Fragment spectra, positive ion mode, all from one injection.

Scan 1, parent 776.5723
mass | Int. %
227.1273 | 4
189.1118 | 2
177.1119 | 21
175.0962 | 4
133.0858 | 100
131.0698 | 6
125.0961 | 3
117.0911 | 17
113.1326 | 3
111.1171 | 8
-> Low-mass fragments fit 133.0858 C6H13O3+, 117.0911 C6H13O2+, 111.1171 C8H15+. Retention 5.6 min.

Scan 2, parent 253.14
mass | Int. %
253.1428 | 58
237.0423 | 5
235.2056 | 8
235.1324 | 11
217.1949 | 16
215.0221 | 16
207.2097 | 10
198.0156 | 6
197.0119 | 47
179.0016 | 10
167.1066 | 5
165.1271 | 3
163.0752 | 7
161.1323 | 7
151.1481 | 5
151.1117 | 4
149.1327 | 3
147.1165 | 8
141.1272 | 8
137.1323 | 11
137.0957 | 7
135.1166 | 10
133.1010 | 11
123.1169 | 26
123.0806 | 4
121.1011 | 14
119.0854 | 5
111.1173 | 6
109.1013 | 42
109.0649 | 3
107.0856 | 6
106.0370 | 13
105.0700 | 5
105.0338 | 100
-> Low-mass fragments fit 151.1481 C11H19+, 141.1272 C9H17O+, 137.1323 C10H17+, 123.1169 C9H15+, 111.1173 C8H15+, 109.1013 C8H13+. Retention 5.5 min.

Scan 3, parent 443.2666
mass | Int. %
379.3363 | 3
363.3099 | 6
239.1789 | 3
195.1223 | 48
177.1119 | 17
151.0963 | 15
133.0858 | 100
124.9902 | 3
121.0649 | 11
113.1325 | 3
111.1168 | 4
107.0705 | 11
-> Low-mass fragments fit 133.0858 C6H13O3+, 121.0649 C8H9O+, 107.0705 C4H11O3+. Retention 5.6 min.

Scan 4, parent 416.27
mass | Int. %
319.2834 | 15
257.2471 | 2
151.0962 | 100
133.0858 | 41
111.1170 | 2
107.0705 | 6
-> Low-mass fragments fit 133.0858 C6H13O3+, 107.0705 C4H11O3+. Retention 5.6 min.

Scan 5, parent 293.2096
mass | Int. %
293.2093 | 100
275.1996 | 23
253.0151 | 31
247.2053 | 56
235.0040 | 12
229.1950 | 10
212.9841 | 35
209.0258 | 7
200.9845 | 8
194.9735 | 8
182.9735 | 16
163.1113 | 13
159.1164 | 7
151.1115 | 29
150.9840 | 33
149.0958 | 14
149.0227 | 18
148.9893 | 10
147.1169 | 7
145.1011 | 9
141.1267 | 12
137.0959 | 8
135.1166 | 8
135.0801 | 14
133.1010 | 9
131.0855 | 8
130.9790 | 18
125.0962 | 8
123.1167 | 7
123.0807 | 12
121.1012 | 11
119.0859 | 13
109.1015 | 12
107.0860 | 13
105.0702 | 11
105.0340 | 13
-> Low-mass fragments fit 159.1164 C12H15+, 151.1115 C10H15O+, 149.0958 C10H13O+, 147.1169 C11H15+, 145.1011 C11H13+, 137.0959 C9H13O+, 135.1166 C10H15+, 135.0801 C9H11O+, 133.1010 C10H13+, 131.0855 C10H11+, 125.0962 C8H13O+, 123.1167 C9H15+, 123.0807 C8H11O+, 119.0859 C9H11+, 109.1015 C8H13+, 107.0860 C8H11+, 105.0702 C8H9+. Retention 5.4 min.

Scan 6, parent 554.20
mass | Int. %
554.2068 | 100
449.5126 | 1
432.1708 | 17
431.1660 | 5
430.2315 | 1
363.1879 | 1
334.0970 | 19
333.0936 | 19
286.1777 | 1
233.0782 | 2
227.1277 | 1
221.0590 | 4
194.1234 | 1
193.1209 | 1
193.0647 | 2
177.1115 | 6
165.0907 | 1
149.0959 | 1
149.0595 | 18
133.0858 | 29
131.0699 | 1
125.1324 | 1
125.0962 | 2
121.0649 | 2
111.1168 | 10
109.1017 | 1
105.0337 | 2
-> Low-mass fragments fit 133.0858 C6H13O3+, 125.0962 C8H13O+, 121.0649 C8H9O+, 111.1168 C8H15+. Retention 5.6 min.

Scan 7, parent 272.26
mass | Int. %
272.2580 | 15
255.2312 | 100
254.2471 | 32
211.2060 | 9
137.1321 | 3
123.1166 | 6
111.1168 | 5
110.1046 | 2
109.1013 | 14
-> Low-mass fragments fit 111.1168 C8H15+. Retention 5.5 min.

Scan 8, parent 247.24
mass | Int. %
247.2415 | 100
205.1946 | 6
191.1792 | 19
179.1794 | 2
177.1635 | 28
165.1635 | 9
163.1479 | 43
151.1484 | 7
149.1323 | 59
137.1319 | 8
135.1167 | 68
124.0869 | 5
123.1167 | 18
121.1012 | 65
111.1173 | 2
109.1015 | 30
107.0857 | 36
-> Low-mass fragments fit 165.1635 C12H21+, 163.1479 C12H19+, 149.1323 C11H17+, 137.1319 C10H17+, 135.1167 C10H15+, 123.1167 C9H15+. Retention 5.8 min.

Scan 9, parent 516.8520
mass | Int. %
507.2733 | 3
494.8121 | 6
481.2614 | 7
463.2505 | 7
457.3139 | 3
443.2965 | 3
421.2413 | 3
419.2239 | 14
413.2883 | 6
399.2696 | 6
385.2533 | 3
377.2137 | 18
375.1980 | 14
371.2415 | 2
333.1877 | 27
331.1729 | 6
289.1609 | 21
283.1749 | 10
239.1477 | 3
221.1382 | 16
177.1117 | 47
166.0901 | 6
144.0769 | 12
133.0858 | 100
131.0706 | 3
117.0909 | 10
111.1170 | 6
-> Low-mass fragments fit 133.0858 C6H13O3+, 117.0909 C6H13O2+, 111.1170 C8H15+. Retention 5.9 min.

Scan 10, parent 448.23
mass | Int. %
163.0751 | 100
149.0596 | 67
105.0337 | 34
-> Unknown. Retention 5.4 min.

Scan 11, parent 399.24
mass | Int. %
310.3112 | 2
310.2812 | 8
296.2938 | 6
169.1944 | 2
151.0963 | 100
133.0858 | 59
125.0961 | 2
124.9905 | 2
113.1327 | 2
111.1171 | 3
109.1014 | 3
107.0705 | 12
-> Low-mass fragments fit 133.0858 C6H13O3+, 107.0705 C4H11O3+. Retention 5.6 min.

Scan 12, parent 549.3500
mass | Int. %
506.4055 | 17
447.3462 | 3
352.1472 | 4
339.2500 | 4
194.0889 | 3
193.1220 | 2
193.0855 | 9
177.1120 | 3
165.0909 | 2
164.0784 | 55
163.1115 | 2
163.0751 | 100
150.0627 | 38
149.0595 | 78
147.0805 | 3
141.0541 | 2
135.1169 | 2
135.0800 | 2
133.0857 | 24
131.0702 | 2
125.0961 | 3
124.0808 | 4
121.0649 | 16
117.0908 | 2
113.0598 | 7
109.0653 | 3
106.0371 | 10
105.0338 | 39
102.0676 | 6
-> Low-mass fragments fit 133.0857 C6H13O3+, 121.0649 C8H9O+, 113.0598 C6H9O2+. Retention 5.6 min.

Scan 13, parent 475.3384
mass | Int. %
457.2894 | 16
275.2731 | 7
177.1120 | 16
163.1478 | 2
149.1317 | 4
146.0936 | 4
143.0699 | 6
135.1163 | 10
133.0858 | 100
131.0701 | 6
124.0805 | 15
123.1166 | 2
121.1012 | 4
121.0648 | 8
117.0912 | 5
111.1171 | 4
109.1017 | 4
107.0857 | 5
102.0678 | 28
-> Low-mass fragments fit 143.0699 C7H11O3+, 135.1163 C10H15+, 133.0858 C6H13O3+, 131.0701 C6H11O3+, 121.0648 C8H9O+, 117.0912 C6H13O2+, 107.0857 C8H11+. Retention 5.8 min.

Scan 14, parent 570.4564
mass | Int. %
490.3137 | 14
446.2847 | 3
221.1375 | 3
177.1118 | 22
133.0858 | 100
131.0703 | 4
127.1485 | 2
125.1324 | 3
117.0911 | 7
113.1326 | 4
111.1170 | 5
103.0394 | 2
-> Low-mass fragments fit 133.0858 C6H13O3+, 117.0911 C6H13O2+. Retention 5.8 min.

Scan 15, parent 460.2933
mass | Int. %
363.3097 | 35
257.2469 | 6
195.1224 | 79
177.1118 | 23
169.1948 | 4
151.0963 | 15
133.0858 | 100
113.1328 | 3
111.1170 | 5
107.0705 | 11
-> Low-mass fragments fit 133.0858 C6H13O3+, 107.0705 C4H11O3+. Retention 5.6 min.

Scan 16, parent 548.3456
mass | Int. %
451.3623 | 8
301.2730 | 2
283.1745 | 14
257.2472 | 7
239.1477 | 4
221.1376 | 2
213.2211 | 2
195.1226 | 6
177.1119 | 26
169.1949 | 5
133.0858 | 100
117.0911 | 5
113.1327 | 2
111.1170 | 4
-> Low-mass fragments fit 133.0858 C6H13O3+, 117.0911 C6H13O2+. Retention 5.8 min.

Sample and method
Organisms in the study include: Homo sapiens, Felis catus
Mass spectrometer: qExactive
Preparation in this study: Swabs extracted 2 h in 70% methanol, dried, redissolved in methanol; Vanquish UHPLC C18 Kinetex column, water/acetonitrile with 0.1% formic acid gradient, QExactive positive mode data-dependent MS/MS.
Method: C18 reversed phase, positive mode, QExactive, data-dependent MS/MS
Extract: 70% methanol swab extract
Dataset: Fermentation Festival Samples GNPS
Accession: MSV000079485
